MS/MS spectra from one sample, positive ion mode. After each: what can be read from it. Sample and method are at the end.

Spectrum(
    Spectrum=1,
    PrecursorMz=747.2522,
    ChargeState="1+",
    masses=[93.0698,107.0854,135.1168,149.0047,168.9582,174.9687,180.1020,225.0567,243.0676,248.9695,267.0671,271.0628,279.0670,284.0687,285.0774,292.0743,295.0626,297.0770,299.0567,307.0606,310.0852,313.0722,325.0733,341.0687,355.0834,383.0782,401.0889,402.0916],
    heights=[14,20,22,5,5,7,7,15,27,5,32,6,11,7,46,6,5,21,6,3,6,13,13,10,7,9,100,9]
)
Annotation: Small ions: 135.1168 C10H15+, 107.0854 C8H11+, 93.0698 C7H9+. No confident formula. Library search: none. Elutes at 3.3 min.

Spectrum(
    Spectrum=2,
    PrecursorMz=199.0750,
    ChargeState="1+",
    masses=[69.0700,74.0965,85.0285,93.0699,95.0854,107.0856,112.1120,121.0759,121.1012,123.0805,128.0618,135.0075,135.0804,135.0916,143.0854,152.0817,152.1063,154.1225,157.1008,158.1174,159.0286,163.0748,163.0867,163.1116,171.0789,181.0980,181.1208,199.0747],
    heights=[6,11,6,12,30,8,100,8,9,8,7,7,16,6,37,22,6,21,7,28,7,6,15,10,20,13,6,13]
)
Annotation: Tentative composition C13H11O2+. Some main peaks are unassigned, so the spectrum may be mixed. Elutes at 3.3 min.

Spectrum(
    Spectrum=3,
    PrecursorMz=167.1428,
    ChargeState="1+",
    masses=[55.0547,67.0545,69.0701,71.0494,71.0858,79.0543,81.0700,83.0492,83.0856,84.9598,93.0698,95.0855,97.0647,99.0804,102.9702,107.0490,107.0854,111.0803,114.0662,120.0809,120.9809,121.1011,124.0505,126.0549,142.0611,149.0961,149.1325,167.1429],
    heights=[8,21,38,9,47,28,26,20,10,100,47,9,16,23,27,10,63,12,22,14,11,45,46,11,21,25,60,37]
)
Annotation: Neutral losses: H2O to 149.1325, C2H6O to 121.1011, C4H8 to 111.0803, C5H8 to 99.0804. Small ions: 149.1325 C11H17+, 121.1011 C9H13+, 111.0803 C7H11O+, 107.0854 C8H11+, 99.0804 C6H11O+, 97.0647 C6H9O+, 95.0855 C7H11+, 93.0698 C7H9+, 83.0856 C6H11+, 83.0492 C5H7O+, 81.0700 C6H9+, 79.0543 C6H7+, 71.0858 C5H11+, 71.0494 C4H7O+, 69.0701 C5H9+, 67.0545 C5H7+, 55.0547 C4H7+. No confident formula. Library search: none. Elutes at 3.3 min.

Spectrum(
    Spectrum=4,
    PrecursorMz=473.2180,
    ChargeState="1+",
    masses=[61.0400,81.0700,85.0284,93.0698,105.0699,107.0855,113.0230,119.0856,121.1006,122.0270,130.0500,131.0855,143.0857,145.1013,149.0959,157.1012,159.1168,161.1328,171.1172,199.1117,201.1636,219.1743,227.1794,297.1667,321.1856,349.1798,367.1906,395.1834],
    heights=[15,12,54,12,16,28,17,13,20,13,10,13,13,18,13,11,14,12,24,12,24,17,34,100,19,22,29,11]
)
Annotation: Tentative composition C26H33O8+. Estimated probability 0.78. Elutes at 3.3 min.
Peak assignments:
81.0700 = C6H9+
85.0284 = C4H5O2+
93.0698 = C7H9+
105.0699 = C8H9+
107.0855 = C8H11+
113.0230 = C5H5O3+
119.0856 = C9H11+
121.1006 = C9H13+
131.0855 = C10H11+
143.0857 = C11H11+
145.1013 = C11H13+
149.0959 = C10H13O+
157.1012 = C12H13+
159.1168 = C12H15+
161.1328 = C12H17+
171.1172 = C13H15+
199.1117 = C14H15O+
201.1636 = C15H21+
219.1743 = C15H23O+
227.1794 = C17H23+
321.1856 = C22H25O2+ (loss of C4H8O6)
349.1798 = C23H25O3+ (loss of C3H8O5)
367.1906 = C23H27O4+ (loss of C3H6O4)
395.1834 = C24H27O5+ (loss of C2H6O3)

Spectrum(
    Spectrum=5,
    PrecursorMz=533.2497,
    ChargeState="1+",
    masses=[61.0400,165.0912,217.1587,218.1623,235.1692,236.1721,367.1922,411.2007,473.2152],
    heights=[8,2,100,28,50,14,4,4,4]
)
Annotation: Tentative composition C27H37N2O9+. This scan alone may not settle the call. Estimated probability 0.74. Elutes at 3.4 min.
Peak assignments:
217.1587 = C15H21O+
235.1692 = C15H23O2+
473.2152 = C26H33O8+ (loss of CH4N2O)

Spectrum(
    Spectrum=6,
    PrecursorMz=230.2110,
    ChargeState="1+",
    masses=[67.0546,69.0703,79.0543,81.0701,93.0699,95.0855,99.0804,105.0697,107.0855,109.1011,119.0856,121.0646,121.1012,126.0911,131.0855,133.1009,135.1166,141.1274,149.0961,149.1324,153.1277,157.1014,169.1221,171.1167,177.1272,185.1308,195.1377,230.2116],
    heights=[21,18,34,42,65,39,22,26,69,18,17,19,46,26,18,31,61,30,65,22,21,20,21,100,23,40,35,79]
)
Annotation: Tentative composition C13H28NO2+. The call may need more than this one scan. Estimated probability 0.83. Elutes at 3.4 min.
Peak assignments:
67.0546 = C5H7+ (loss of C8H21NO2)
69.0703 = C5H9+ (loss of C8H19NO2)
79.0543 = C6H7+ (loss of C7H21NO2)
81.0701 = C6H9+ (loss of C7H19NO2)
93.0699 = C7H9+ (loss of C6H19NO2)
95.0855 = C7H11+ (loss of C6H17NO2)
99.0804 = C6H11O+ (loss of C7H17NO)
105.0697 = C8H9+ (loss of C5H19NO2)
107.0855 = C8H11+ (loss of C5H17NO2)
109.1011 = C8H13+ (loss of C5H15NO2)
119.0856 = C9H11+ (loss of C4H17NO2)
121.1012 = C9H13+ (loss of C4H15NO2)
135.1166 = C10H15+ (loss of C3H13NO2)
141.1274 = C9H17O+ (loss of C4H11NO)
149.1324 = C11H17+ (loss of C2H11NO2)
153.1277 = C10H17O+ (loss of C3H11NO)
230.2116 = C13H28NO2+ precursor

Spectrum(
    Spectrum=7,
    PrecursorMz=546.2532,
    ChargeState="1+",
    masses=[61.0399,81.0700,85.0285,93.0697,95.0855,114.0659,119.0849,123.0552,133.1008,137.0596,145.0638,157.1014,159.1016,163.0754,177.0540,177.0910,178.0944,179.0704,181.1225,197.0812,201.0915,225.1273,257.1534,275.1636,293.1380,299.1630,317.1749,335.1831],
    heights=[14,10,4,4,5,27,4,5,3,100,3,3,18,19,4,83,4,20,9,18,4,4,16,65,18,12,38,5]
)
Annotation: Tentative composition C25H40NO12+. Estimated probability 0.57. Elutes at 3.4 min.
Peak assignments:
81.0700 = C6H9+
85.0285 = C4H5O2+
93.0697 = C7H9+
95.0855 = C7H11+
119.0849 = C9H11+
137.0596 = C8H9O2+
159.1016 = C8H15O3+
163.0754 = C10H11O2+
177.0910 = C11H13O2+
179.0704 = C10H11O3+
181.1225 = C11H17O2+
197.0812 = C10H13O4+
225.1273 = C16H17O+
257.1534 = C17H21O2+
275.1636 = C17H23O3+
293.1380 = C16H21O5+
299.1630 = C19H23O3+
317.1749 = C19H25O4+

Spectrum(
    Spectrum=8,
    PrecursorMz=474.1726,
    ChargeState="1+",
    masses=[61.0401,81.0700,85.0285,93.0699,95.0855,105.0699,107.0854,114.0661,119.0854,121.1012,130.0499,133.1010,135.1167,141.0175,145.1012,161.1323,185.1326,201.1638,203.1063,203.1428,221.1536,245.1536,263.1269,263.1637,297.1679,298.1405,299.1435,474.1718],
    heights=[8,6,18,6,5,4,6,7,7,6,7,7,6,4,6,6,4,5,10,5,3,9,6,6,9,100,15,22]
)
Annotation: Neutral losses: C6H8O6 to 298.1405. Small ions: 161.1323 C12H17+, 145.1012 C11H13+, 135.1167 C10H15+, 133.1010 C10H13+, 130.0499 C5H8NO3+, 121.1012 C9H13+, 119.0854 C9H11+, 114.0661 C4H8N3O+, 107.0854 C8H11+, 93.0699 C7H9+, 85.0285 C4H5O2+, 81.0700 C6H9+. Candidate ion formulas, none certain: C20H24N7O7+ (score 0.10, explains 100%). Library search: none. Elutes at 3.4 min.

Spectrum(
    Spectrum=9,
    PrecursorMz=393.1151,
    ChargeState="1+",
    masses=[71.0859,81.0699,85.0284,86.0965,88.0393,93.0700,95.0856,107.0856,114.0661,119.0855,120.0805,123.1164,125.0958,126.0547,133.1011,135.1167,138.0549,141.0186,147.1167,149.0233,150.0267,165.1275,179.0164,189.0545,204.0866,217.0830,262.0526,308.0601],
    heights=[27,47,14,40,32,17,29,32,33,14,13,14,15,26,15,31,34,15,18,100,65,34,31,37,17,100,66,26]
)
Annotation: Neutral losses: C6H8O6 to 217.0830. Small ions: 165.1275 C11H17O+, 147.1167 C11H15+, 141.0186 C6H5O4+, 138.0549 C7H8NO2+, 135.1167 C10H15+, 133.1011 C10H13+, 123.1164 C9H15+, 120.0805 C8H10N+, 119.0855 C9H11+, 114.0661 C4H8N3O+, 107.0856 C8H11+, 95.0856 C7H11+, 93.0700 C7H9+, 88.0393 C3H6NO2+, 86.0965 C5H12N+, 85.0284 C4H5O2+, 81.0699 C6H9+, 71.0859 C5H11+. No confident formula. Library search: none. Elutes at 3.4 min.

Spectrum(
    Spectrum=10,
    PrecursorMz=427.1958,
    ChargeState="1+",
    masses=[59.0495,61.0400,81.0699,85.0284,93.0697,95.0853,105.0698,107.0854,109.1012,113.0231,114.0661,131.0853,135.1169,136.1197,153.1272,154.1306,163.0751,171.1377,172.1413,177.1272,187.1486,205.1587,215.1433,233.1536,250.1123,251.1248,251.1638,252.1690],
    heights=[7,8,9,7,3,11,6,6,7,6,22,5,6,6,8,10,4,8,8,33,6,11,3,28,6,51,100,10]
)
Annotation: C21H31O9+; most likely C21H30O9 as [M+H]+. No structure assigned. Estimated probability 0.84. Elutes at 3.5 min.
Peak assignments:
59.0495 = C3H7O+
81.0699 = C6H9+
85.0284 = C4H5O2+
95.0853 = C7H11+
105.0698 = C8H9+
107.0854 = C8H11+
109.1012 = C8H13+
113.0231 = C5H5O3+
131.0853 = C10H11+
135.1169 = C10H15+
153.1272 = C10H17O+
171.1377 = C10H19O2+
177.1272 = C12H17O+
187.1486 = C14H19+
205.1587 = C14H21O+
233.1536 = C15H21O2+ (loss of C6H10O7)
251.1638 = C15H23O3+ (loss of C6H8O6)

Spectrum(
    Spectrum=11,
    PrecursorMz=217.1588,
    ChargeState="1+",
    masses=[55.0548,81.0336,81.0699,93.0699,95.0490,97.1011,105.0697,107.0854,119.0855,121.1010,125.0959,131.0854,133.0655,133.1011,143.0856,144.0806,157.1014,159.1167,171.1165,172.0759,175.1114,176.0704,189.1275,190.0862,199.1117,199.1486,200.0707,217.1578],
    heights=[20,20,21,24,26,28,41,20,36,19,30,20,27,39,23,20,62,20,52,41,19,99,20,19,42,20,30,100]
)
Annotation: Ion formula C15H21O+; adduct and structure open. Estimated probability 1.00. Elutes at 3.5 min.
Peak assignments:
55.0548 = C4H7+ (loss of C11H14O)
81.0336 = C5H5O+ (loss of C10H16)
81.0699 = C6H9+ (loss of C9H12O)
93.0699 = C7H9+ (loss of C8H12O)
95.0490 = C6H7O+ (loss of C9H14)
97.1011 = C7H13+ (loss of C8H8O)
105.0697 = C8H9+ (loss of C7H12O)
107.0854 = C8H11+ (loss of C7H10O)
119.0855 = C9H11+ (loss of C6H10O)
121.1010 = C9H13+ (loss of C6H8O)
125.0959 = C8H13O+ (loss of C7H8)
131.0854 = C10H11+ (loss of C5H10O)
133.0655 = C9H9O+ (loss of C6H12)
133.1011 = C10H13+ (loss of C5H8O)
143.0856 = C11H11+ (loss of C4H10O)
157.1014 = C12H13+ (loss of C3H8O)
159.1167 = C12H15+ (loss of C3H6O)
171.1165 = C13H15+ (loss of C2H6O)
175.1114 = C12H15O+ (loss of C3H6)
189.1275 = C13H17O+ (loss of C2H4)
199.1486 = C15H19+ (loss of H2O)
217.1578 = C15H21O+ precursor

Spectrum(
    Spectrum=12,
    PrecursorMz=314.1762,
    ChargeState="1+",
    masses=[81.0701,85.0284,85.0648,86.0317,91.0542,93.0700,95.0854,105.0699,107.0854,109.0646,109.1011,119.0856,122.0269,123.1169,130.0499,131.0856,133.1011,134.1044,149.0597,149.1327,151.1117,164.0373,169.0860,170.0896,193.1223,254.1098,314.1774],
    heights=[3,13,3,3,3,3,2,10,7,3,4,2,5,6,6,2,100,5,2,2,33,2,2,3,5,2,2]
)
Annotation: Small ions: 151.1117 C10H15O+, 133.1011 C10H13+, 130.0499 C5H8NO3+, 123.1169 C9H15+, 107.0854 C8H11+, 105.0699 C8H9+, 85.0284 C4H5O2+. Candidate ion formulas, none certain: C19H24NO3+ (score 0.25, explains 83%). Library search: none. Elutes at 3.5 min.

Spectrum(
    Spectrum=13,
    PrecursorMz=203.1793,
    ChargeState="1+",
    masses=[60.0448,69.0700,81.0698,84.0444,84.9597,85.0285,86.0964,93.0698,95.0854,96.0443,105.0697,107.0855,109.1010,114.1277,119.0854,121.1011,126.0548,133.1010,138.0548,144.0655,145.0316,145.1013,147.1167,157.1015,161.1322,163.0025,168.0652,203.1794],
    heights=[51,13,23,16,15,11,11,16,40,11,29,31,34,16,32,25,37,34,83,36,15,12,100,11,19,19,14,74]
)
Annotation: Neutral losses: C3H6 to 161.1322, C4H8 to 147.1167. Small ions: 161.1322 C12H17+, 147.1167 C11H15+, 145.1013 C11H13+, 133.1010 C10H13+, 121.1011 C9H13+, 119.0854 C9H11+, 109.1010 C8H13+, 107.0855 C8H11+, 105.0697 C8H9+, 95.0854 C7H11+, 93.0698 C7H9+, 81.0698 C6H9+, 69.0700 C5H9+. No confident formula. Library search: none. Elutes at 3.5 min.

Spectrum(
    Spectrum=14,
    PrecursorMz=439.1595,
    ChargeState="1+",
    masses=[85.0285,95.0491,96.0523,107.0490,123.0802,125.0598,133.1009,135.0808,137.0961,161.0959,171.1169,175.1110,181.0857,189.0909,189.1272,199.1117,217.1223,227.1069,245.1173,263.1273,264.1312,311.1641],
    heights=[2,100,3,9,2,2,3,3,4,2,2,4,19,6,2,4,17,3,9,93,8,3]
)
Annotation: Tentative composition C21H27O10+. Estimated probability 0.83. Elutes at 3.6 min.
Peak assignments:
95.0491 = C6H7O+
107.0490 = C7H7O+
137.0961 = C9H13O+
181.0857 = C10H13O3+
189.0909 = C12H13O2+
199.1117 = C14H15O+
217.1223 = C14H17O2+
245.1173 = C15H17O3+ (loss of C6H10O7)
263.1273 = C15H19O4+ (loss of C6H8O6)

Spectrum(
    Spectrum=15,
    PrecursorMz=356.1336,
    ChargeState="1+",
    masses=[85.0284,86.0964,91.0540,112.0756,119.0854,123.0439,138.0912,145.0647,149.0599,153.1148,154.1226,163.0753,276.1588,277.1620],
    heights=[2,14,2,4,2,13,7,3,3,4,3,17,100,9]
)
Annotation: Ion formula C16H22NO8+; adduct and structure open. Another ion of the same compound would help confirm this. Elutes at 3.6 min.

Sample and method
Source: Homo sapiens
Acquired on: Q Exactive
Clinical group: type 1 diabetes, overweight
Material: urine
Method: C18 RP-UHPLC, positive mode, Q Exactive
Dataset: IIN - Seed Urine Data
